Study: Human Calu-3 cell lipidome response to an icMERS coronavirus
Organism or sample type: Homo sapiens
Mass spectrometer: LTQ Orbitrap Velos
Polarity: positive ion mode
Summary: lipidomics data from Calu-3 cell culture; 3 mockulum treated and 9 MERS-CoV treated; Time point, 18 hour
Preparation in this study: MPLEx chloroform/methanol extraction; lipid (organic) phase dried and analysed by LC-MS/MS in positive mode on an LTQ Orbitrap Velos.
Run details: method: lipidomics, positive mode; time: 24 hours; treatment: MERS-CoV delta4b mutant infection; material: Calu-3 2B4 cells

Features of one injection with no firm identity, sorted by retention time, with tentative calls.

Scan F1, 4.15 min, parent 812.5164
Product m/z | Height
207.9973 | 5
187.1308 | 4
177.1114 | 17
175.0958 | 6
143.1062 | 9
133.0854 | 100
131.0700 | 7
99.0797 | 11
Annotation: Low-mass fragments fit 143.1062 C8H15O2+, 133.0854 C6H13O3+, 131.0700 C6H11O3+. No formula scored well. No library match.

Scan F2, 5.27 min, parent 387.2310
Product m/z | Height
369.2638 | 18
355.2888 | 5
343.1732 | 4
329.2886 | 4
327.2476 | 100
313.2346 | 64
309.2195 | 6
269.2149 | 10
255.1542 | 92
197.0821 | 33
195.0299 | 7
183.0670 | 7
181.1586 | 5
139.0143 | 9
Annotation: Best ion formula, uncertain: C18H36NaO7+. This scan alone may not settle the call.

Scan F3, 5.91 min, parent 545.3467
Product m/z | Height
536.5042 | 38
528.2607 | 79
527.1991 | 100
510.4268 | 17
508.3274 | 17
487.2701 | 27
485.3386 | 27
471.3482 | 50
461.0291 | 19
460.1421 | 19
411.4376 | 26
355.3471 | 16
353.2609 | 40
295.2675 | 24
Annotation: Precursor loses C2H2O3 to 471.3482. No formula scored well. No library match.

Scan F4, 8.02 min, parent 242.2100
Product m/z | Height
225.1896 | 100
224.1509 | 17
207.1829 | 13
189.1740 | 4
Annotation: Best ion formula, uncertain: C14H28NO2+. Some main peaks are unassigned, so the spectrum may be mixed.

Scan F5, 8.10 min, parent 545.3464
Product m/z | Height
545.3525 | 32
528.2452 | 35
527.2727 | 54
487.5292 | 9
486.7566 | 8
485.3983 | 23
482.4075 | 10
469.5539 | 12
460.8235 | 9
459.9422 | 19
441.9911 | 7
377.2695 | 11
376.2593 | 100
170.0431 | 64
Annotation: Best ion formula, uncertain: C31H50N2O4P+. This ion alone may not settle the call.

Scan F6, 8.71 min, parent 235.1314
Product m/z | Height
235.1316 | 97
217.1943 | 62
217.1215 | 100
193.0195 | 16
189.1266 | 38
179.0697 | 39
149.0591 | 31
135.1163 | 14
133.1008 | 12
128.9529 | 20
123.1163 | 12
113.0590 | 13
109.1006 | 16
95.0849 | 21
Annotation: Likely formula C14H18O3 ([M+H]+, ion C14H19O3+). Estimated probability 0.88.
Peak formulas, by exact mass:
  95.0849 C7H11+ loss of C7H8O3
  109.1006 C8H13+ loss of C6H6O3
  113.0590 C6H9O2+ loss of C8H10O
  123.1163 C9H15+ loss of C5H4O3
  133.1008 C10H13+ loss of C4H6O3
  135.1163 C10H15+ loss of C4H4O3
  149.0591 C9H9O2+ loss of C5H10O
  179.0697 C10H11O3+ loss of C4H8
  189.1266 C13H17O+ loss of CH2O2
  217.1215 C14H17O2+ loss of H2O
  235.1316 precursor

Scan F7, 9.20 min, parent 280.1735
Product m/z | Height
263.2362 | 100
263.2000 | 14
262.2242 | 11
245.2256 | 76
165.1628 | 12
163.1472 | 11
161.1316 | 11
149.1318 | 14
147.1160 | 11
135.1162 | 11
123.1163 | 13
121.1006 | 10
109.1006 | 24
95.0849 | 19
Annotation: Best ion formula, uncertain: C12H26NO6+. The call may need more than this one scan.

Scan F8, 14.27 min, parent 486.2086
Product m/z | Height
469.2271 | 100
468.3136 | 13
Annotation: Best ion formula, uncertain: C26H32NO8+. This scan alone may not settle the call. Some main peaks are unassigned, so the spectrum may be mixed.
